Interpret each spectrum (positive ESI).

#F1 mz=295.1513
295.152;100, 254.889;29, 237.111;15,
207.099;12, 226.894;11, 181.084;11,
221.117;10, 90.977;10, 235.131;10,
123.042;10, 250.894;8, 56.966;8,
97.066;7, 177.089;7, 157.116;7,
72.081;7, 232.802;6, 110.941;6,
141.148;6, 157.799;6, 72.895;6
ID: Precursor loses C2H4O2 to 235.131. Low-mass fragments fit 97.066 C6H9O+, 72.081 C4H10N+.

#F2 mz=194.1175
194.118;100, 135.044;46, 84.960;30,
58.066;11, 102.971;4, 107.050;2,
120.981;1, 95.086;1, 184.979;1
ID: Precursor loses C3H9N to 135.044. [M]+ of C11H16NO2; best candidate, uncertain: (4-carboxyphenyl)methyl-trimethylazanium, C[N+](C)(C)Cc1ccc(C(=O)O)cc1.
Ranked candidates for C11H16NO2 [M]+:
(4-carboxyphenyl)methyl-trimethylazanium, C[N+](C)(C)Cc1ccc(C(=O)O)cc1 (0.53)
(3-carboxyphenyl)methyl-trimethylazanium, C[N+](C)(C)Cc1cccc(C(=O)O)c1 (0.05)
something else (0.42)

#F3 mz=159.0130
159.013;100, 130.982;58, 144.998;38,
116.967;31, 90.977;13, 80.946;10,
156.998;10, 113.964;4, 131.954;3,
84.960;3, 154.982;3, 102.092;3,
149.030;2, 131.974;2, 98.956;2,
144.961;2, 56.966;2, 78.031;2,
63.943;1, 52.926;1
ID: Likely inorganic or metal-containing ion.

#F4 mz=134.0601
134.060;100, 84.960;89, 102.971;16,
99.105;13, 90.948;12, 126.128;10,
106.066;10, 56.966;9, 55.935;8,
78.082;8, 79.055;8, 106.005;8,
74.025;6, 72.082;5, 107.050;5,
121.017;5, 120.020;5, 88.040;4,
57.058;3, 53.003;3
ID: Precursor loses CO to 106.066. Tentative composition C8H8NO+. The call may need more than this one scan. Some main peaks are unassigned, so the spectrum may be mixed.

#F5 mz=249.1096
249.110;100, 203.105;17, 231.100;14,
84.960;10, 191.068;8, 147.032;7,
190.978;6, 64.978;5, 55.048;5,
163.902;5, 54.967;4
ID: Precursor loses H2O to 231.100, CH2O2 to 203.105. Tentative composition C12H18NaO4+. The call may need more than this one scan.

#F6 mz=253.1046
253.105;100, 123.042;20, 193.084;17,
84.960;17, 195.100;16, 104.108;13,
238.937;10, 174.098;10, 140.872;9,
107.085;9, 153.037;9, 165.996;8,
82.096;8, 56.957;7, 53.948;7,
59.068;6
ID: Precursor loses C2H4O2 to 193.084. Tentative composition C11H18NaO5+. The call may need more than this one scan.

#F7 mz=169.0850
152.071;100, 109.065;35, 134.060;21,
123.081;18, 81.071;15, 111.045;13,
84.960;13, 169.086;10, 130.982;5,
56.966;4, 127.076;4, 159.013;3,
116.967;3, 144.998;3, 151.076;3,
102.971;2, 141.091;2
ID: Precursor loses CH2O2 to 123.081, C2H4O2 to 109.065. Low-mass fragments fit 123.081 C8H11O+, 109.065 C7H9O+, 81.071 C6H9+.

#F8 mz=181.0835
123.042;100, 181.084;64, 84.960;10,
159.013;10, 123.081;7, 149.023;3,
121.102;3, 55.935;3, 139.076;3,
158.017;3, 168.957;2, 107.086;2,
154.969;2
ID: Fragments: 123.081 C8H11O+, 123.042 C5H8NaO2+. Tentative composition C8H14NaO3+.
Ranked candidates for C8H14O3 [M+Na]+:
1-hydroxypropyl 2-methylbut-2-enoate, CC=C(C)C(=O)OC(O)CC (0.27)
4-hydroxy-4-methylheptane-2,6-dione, CC(=O)CC(C)(O)CC(C)=O (0.09)
1-hydroxypropyl 3-methylbut-2-enoate, CCC(O)OC(=O)C=C(C)C (0.07)
6-hydroxy-6-methylheptane-2,4-dione, CC(=O)CC(=O)CC(C)(C)O (0.06)
something else (0.51)

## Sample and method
Mass spectrometer: Q Exactive
Preparation in this study: Commercial chemical standards in 96-well plate, positive-mode ESI, Q Exactive Orbitrap LC-MS/MS.
Sample: method: positive ESI, Q Exactive Orbitrap; run type: standard
Dataset: MSMS-Chooser - GNPS00005
MassIVE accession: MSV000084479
